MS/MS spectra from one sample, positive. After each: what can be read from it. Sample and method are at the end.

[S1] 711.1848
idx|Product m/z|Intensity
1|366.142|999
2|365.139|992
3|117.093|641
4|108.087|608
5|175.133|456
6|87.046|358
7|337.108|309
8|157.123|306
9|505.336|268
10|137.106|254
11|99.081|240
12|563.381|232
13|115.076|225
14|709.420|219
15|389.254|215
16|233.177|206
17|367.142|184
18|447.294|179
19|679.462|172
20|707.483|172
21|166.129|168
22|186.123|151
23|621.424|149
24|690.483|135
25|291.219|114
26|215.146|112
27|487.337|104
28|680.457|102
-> Fragments with one fitting formula: 117.093 C6H13O2+, 87.046 C4H7O2+. Elutes at 9.4 min.

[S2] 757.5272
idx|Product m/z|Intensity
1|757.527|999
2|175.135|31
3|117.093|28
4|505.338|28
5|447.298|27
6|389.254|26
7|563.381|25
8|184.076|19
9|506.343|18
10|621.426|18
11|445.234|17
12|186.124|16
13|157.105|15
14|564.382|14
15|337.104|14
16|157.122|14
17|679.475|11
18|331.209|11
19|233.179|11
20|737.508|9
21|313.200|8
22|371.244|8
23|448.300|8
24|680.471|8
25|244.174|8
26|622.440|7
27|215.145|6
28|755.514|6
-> Tentative composition C42H75N2NaO6P+. This ion alone may not settle the call. Estimated probability 0.87. Elutes at 9.4 min.
Peak assignments: 117.093 = C6H13O2+ | 157.122 = C9H17O2+ | 184.076 = C12H10NO+ | 186.124 = C11H17NNa+ | 215.145 = C15H19O+ | 679.475 = C36H69N2NaO6P+ loss of C6H6 | 757.527 = C42H75N2NaO6P+ precursor

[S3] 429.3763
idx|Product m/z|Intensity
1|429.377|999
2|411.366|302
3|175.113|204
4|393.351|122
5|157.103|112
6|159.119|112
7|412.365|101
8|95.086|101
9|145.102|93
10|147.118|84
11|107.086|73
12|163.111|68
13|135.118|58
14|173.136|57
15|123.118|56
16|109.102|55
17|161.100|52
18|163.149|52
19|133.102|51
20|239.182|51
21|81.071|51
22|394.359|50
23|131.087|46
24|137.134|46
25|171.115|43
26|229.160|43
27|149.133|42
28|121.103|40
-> [M+H]+ of C29H48O2; a weak lead is CCC(CCC(C)C1CCC2C3C(=O)C=C4CC(O)CCC4(C)C3CCC12C)C(C)C or something close to it. Likely class: Steroids and steroid derivatives. Estimated probability 0.51. Elutes at 9.4 min.
Peak assignments: 81.071 = C6H9+ | 95.086 = C7H11+ | 107.086 = C8H11+ | 109.102 = C8H13+ | 121.103 = C9H13+ | 123.118 = C9H15+ | 131.087 = C10H11+ | 133.102 = C10H13+ | 135.118 = C10H15+ | 137.134 = C10H17+ | 145.102 = C11H13+ | 147.118 = C11H15+ | 149.133 = C11H17+ | 159.119 = C12H15+ | 163.111 = C11H15O+ | 163.149 = C12H19+ | 171.115 = C13H15+ | 175.113 = C12H15O+ | 229.160 = C16H21O+ | 393.351 = C29H45+ loss of 2 H2O | 411.366 = C29H47O+ loss of H2O | 429.377 = C29H49O2+ precursor
Ranked candidates for C29H48O2 [M+H]+: CCC(CCC(C)C1CCC2C3C(=O)C=C4CC(O)CCC4(C)C3CCC12C)C(C)C, p=35% | CCC(CCC(C)C1CCC2C3C(C=O)=C4CC(O)CCC4(C)C3CCC12C)C(C)C, p=7% | Stigmastane-3,6-dione, CCC(CCC(C)C1CCC2C3CC(=O)C4CC(=O)CCC4(C)C3CCC12C)C(C)C, p=5% | not listed, p=53%

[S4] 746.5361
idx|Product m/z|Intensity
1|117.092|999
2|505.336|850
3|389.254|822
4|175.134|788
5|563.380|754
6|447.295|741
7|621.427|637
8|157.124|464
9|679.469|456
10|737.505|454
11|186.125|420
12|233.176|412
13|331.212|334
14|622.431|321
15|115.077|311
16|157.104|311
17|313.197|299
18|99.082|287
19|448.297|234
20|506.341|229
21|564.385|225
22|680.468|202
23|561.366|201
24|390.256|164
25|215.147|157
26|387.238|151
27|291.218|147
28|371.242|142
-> Fragments with one fitting formula: 99.082 C6H11O+. Elutes at 9.4 min.

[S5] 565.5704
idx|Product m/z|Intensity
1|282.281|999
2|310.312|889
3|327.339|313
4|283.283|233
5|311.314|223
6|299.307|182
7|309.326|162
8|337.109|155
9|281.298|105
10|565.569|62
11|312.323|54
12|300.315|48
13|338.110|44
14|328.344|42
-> [M+H]+ of C36H72N2O2; a weak lead is N-[2-(hexadecanoylamino)ethyl]octadecanamide, CCCCCCCCCCCCCCCCCC(=O)NCCNC(=O)CCCCCCCCCCCCCCC or something close to it. This scan alone may not settle the call. Estimated probability 0.67. Elutes at 9.5 min.
Peak assignments: 281.298 = C18H37N2+ | 282.281 = C18H36NO+ | 299.307 = C18H39N2O+ | 309.326 = C20H41N2+ | 310.312 = C20H40NO+ | 312.323 = C20H42NO+ | 327.339 = C20H43N2O+ | 565.569 = C36H73N2O2+ precursor
Ranked candidates for C36H72N2O2 [M+H]+: N-[2-(hexadecanoylamino)ethyl]octadecanamide, CCCCCCCCCCCCCCCCCC(=O)NCCNC(=O)CCCCCCCCCCCCCCC, p=67% | not listed, p=33%

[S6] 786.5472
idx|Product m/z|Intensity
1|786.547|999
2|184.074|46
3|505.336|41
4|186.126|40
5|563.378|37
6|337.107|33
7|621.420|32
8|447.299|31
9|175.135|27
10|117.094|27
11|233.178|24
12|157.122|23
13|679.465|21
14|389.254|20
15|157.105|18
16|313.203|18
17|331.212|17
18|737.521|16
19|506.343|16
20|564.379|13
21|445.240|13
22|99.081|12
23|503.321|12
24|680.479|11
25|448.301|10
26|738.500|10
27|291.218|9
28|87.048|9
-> Tentative composition C44H78NNaO7P+. This ion alone may not settle the call. Estimated probability 0.72. Elutes at 9.6 min.
Peak assignments: 99.081 = C6H11O+ | 157.122 = C9H17O2+ | 445.240 = C22H38O7P+ | 621.420 = C34H63NaO6P+ loss of C10H15NO | 786.547 = C44H78NNaO7P+ precursor

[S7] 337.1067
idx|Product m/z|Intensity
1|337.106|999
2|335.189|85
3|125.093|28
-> Tentative composition C18H18NaO5+. This scan alone may not settle the call. Elutes at 9.7 min.

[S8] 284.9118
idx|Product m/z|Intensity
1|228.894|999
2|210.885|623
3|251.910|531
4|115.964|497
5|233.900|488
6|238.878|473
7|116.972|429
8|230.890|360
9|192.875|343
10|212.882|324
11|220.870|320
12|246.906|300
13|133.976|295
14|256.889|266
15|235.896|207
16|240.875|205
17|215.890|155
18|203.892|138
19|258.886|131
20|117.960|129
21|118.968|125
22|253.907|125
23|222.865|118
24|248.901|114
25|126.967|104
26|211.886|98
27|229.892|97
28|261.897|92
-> Likely inorganic or metal-containing ion. Estimated probability 0.80. Elutes at 10.2 min.

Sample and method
Organism: Homo sapiens
Mass spectrometer: maXis
Preparation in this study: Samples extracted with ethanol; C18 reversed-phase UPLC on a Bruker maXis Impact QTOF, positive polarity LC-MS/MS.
Material: oral cavity swab
Method: C18 RP-UPLC maXis Impact positive mode
Clinical group: healthy late preterm infant
Accession: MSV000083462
